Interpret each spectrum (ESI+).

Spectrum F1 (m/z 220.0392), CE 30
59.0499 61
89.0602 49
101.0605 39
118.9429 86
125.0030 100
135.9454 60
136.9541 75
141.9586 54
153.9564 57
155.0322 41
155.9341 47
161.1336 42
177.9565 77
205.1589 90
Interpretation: Reads as iron adduct ion (FeC7H16O4+). Confidence 0.71. Eluted at 16.9 min.

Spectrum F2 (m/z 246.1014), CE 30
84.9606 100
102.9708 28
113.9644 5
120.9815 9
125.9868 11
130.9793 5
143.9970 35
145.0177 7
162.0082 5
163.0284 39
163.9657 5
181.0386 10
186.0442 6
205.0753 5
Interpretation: Reads as calcium adduct ion (CaC9H20NO4+). Confidence 0.85. Eluted at 17.1 min.

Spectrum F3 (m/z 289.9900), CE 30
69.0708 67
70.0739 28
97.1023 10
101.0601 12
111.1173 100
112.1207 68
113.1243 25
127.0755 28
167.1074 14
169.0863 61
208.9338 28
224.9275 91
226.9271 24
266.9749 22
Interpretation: Formula: undetermined. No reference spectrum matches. The spectrum may be mixed. Eluted at 16.6 min.

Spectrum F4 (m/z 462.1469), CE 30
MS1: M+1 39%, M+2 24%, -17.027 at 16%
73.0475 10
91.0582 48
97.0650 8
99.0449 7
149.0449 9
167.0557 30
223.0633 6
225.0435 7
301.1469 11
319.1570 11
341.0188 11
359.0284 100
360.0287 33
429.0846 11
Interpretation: Likely siloxane background ion. Confidence 0.95. Eluted at 16.8 min.

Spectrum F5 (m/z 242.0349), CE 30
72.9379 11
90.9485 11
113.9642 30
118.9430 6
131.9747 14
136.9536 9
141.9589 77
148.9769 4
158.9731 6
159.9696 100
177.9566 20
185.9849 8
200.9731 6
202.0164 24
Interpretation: Likely inorganic or metal-containing ion. Confidence 0.80. Eluted at 16.6 min.

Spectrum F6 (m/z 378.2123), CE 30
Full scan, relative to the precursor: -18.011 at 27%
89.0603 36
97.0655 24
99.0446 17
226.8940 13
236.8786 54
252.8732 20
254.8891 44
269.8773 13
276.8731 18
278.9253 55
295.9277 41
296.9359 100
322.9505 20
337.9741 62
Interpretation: Formula: undetermined. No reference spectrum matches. Eluted at 16.8 min.

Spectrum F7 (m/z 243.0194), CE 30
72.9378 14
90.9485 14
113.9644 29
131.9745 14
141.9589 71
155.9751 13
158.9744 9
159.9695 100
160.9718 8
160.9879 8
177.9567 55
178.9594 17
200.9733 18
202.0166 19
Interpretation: Likely inorganic or metal-containing ion. Confidence 0.80. Eluted at 17.0 min.

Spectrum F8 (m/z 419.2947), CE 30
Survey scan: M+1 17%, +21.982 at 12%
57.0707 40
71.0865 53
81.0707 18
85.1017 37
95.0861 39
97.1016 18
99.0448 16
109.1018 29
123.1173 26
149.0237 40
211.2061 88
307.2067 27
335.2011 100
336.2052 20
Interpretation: Ion formula probably C29H39O2+. This spectrum alone may not be enough to confirm it. Confidence 0.77. Eluted at 16.8 min.
Annotated peaks: m/z 57.0707 C4H9+; m/z 71.0865 C5H11+; m/z 81.0707 C6H9+; m/z 85.1017 C6H13+; m/z 95.0861 C7H11+; m/z 97.1016 C7H13+; m/z 99.0448 C5H7O2+; m/z 109.1018 C8H13+; m/z 123.1173 C9H15+; m/z 211.2061 C14H27O+; m/z 307.2067 C22H27O+; m/z 335.2011 C23H27O2+

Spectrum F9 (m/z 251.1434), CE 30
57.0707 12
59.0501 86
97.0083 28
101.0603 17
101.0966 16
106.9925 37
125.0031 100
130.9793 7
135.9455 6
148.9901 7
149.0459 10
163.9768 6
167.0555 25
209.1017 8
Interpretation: Formula: undetermined. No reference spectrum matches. The spectrum may be mixed. Eluted at 16.8 min.

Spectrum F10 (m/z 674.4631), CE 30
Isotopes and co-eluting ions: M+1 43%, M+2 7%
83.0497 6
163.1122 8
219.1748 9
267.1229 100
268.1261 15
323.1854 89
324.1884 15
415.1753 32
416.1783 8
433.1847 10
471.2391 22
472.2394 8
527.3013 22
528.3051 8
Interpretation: Likely CC(C)(C)c1cc(CCC(=O)OCC(CO)(CO)COC(=O)CCc2cc(C(C)(C)C)c(O)c(C(C)(C)C)c2)cc(C(C)(C)C)c1O (C39H60O8, [M+NH4]+). Class: Benzene and substituted derivatives. Confidence 0.75. Eluted at 16.9 min.
Annotated peaks: m/z 83.0497 C5H7O+; m/z 163.1122 C11H15O+; m/z 219.1748 C15H23O+ from *Cc1cc(C(C)(C)C)c(O)c(C(C)(C)C)c1; m/z 267.1229 C14H19O5+; m/z 323.1854 C18H27O5+
Structure candidates for C39H60O8 [M+NH4]+, most likely first: 0.75 CC(C)(C)c1cc(CCC(=O)OCC(CO)(CO)COC(=O)CCc2cc(C(C)(C)C)c(O)c(C(C)(C)C)c2)cc(C(C)(C)C)c1O; 0.25 something else

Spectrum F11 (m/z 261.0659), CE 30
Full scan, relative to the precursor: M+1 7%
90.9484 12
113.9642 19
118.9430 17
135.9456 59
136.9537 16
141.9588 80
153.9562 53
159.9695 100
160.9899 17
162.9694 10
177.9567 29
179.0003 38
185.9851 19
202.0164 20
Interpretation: Reads as iron adduct ion (FeC9H19NO4+). Confidence 0.83. Eluted at 17.0 min.

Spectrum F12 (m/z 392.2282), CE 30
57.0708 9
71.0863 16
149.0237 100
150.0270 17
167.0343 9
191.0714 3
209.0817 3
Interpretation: Ion formula probably C18H34NO8+. This spectrum alone may not be enough to confirm it. Confidence 0.73. The spectrum may be mixed. Eluted at 16.6 min.
Annotated peaks: m/z 57.0708 C4H9+; m/z 71.0863 C5H11+; m/z 149.0237 C8H5O3+; m/z 167.0343 C8H7O4+

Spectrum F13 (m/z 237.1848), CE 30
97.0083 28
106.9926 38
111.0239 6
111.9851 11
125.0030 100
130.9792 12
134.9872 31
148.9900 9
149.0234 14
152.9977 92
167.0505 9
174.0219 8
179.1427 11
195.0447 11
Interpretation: Ion formula probably C15H25O2+. This spectrum alone may not be enough to confirm it. Much of the strong signal is not assigned to this ion. The spectrum may be mixed. Eluted at 17.0 min.

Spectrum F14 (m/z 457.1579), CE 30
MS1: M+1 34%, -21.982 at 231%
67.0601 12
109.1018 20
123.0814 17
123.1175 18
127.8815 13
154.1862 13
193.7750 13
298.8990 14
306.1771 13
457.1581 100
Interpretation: Ion formula probably C21H26N2NaO8+. This ion alone may not settle the call. Eluted at 16.7 min.

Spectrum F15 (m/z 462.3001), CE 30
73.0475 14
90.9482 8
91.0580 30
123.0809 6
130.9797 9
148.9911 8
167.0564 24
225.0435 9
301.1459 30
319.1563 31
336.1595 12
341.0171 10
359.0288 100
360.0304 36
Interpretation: Likely siloxane background ion. Confidence 0.95. The spectrum may be mixed. Eluted at 16.7 min.

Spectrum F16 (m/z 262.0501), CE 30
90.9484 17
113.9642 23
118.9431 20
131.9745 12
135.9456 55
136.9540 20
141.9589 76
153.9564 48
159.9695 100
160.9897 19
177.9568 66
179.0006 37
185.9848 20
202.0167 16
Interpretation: Likely inorganic or metal-containing ion. Confidence 0.80. The spectrum may be mixed. Eluted at 17.0 min.

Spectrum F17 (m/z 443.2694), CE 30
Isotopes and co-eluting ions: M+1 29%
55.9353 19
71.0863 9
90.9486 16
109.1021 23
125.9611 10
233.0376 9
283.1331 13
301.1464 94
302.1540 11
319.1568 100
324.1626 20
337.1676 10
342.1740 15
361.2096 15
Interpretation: Formula candidates: C29H35N2O2+, score 0.41. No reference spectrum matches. Eluted at 16.6 min.

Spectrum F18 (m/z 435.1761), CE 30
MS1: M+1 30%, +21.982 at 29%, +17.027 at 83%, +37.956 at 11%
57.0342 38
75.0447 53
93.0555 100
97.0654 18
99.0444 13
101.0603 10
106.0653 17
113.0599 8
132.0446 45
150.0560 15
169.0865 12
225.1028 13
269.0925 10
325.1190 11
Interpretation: Ion formula probably C21H27N2O8+. Confidence 0.63. Eluted at 16.8 min.
Annotated peaks: m/z 57.0342 C3H5O+; m/z 75.0447 C3H7O2+; m/z 93.0555 C3H9O3+; m/z 97.0654 C6H9O+; m/z 99.0444 C5H7O2+; m/z 101.0603 C5H9O2+; m/z 106.0653 C7H8N+; m/z 113.0599 C6H9O2+; m/z 132.0446 C8H6NO+; m/z 150.0560 C8H8NO2+; m/z 169.0865 C9H13O3+; m/z 225.1028 C14H13N2O+; m/z 269.0925 C15H13N2O3+; m/z 325.1190 C18H17N2O4+
Structure candidates for C21H26N2O8 [M+H]+, most likely first: 0.18 O=C(Nc1ccc(Cc2ccc(NC(=O)OCC(O)CO)cc2)cc1)OCC(O)CO (in silico); 0.82 something else

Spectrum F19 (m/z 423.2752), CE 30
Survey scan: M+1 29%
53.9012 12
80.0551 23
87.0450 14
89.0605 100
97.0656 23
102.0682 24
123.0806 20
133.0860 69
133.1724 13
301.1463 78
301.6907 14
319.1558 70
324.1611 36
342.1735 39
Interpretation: Formula: undetermined. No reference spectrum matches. Eluted at 16.8 min.

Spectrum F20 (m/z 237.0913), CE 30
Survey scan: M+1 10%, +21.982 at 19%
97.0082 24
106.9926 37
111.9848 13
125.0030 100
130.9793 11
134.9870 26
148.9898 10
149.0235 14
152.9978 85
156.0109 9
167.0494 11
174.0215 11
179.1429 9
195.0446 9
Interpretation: Formula: undetermined. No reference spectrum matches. Eluted at 17.0 min.

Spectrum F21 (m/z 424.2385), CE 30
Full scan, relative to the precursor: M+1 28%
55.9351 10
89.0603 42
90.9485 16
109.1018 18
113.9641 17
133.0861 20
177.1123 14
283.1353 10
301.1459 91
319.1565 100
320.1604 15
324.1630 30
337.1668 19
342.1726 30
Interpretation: Formula: undetermined. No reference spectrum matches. Eluted at 16.7 min.

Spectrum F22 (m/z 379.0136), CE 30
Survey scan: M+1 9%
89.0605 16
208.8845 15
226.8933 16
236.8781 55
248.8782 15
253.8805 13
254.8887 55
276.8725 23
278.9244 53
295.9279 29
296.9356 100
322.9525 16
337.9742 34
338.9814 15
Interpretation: Likely inorganic or metal-containing ion. Confidence 0.80. Eluted at 17.0 min.

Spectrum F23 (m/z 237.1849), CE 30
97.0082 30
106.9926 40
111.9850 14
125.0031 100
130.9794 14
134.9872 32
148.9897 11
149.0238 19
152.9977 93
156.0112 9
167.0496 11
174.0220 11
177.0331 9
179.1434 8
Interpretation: Ion formula probably C15H25O2+. This spectrum alone may not be enough to confirm it. Much of the strong signal is not assigned to this ion. The spectrum may be mixed. Eluted at 16.6 min.

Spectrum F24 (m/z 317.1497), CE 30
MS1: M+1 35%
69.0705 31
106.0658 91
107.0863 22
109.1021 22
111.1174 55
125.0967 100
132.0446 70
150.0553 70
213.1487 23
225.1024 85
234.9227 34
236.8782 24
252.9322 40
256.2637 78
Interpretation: Formula candidates: C17H21N2O4+, score 0.82. If right, neutral C17H20N2O4, [M+H]+. If C17H21N2O4+: peaks explained: 225.1024 C14H13N2O+, 150.0553 C8H8NO2+, 132.0446 C8H6NO+, 125.0967 C8H13O+, 111.1174 C8H15+, 109.1021 C8H13+, 107.0863 C8H11+, 106.0658 C7H8N+, 69.0705 C5H9+. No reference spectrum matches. Eluted at 16.9 min.

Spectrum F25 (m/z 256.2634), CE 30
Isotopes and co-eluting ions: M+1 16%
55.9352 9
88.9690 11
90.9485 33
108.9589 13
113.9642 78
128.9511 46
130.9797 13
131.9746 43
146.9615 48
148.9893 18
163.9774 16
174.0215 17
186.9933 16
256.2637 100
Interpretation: Ion formula probably C16H34NO+. This spectrum alone may not be enough to confirm it. Much of the strong signal is not assigned to this ion. Eluted at 16.9 min.

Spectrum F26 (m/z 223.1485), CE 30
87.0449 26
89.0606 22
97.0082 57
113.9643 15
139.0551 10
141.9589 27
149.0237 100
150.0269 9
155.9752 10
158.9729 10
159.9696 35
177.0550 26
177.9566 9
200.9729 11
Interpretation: Formula: undetermined. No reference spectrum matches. The spectrum may be mixed. Eluted at 17.1 min.

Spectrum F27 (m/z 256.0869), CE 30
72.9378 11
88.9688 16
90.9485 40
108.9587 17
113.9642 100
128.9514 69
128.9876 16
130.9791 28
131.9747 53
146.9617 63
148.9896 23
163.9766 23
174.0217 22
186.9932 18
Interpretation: Reads as iron adduct ion (FeC10H20N2O2+). Confidence 0.95. Eluted at 16.9 min.

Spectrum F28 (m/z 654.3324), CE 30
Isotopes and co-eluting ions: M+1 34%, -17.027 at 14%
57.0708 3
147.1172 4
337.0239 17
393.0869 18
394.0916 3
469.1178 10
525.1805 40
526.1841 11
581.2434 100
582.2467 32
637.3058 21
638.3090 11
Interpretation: Ion formula probably C33H54NO8P2+. This spectrum alone may not be enough to confirm it. Confidence 0.61. Eluted at 16.7 min.
Annotated peaks: m/z 337.0239 C11H15O8P2+; m/z 393.0869 C15H23O8P2+; m/z 469.1178 C21H27O8P2+; m/z 525.1805 C25H35O8P2+; m/z 581.2434 C29H43O8P2+; m/z 637.3058 C33H51O8P2+
Structure candidates for C33H50O8P2 [M+NH4]+, most likely first: 0.30 CC(C)(C)c1ccc(OP2(=O)OCC3(CO2)COP(=O)(Oc2ccc(C(C)(C)C)cc2C(C)(C)C)OC3)c(C(C)(C)C)c1; 0.70 something else

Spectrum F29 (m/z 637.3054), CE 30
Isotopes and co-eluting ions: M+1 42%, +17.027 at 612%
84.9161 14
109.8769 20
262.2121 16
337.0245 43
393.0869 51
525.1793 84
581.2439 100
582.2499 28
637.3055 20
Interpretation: Ion formula probably C33H51O8P2+. Confidence 0.58. Eluted at 16.6 min.
Annotated peaks: m/z 337.0245 C11H15O8P2+; m/z 393.0869 C15H23O8P2+; m/z 581.2439 C29H43O8P2+; m/z 637.3055 C33H51O8P2+ (precursor)
Structure candidates for C33H50O8P2 [M+H]+, most likely first: 0.47 CC(C)(C)c1ccc(OP2(=O)OCC3(CO2)COP(=O)(Oc2ccc(C(C)(C)C)cc2C(C)(C)C)OC3)c(C(C)(C)C)c1; 0.53 something else

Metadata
Source given for the study: Reticulitermes speratus
Acquired on: Q Exactive
Sample: isolate: KF_MT552; organism: Reticulitermes speratus; tissue: King food
Accession: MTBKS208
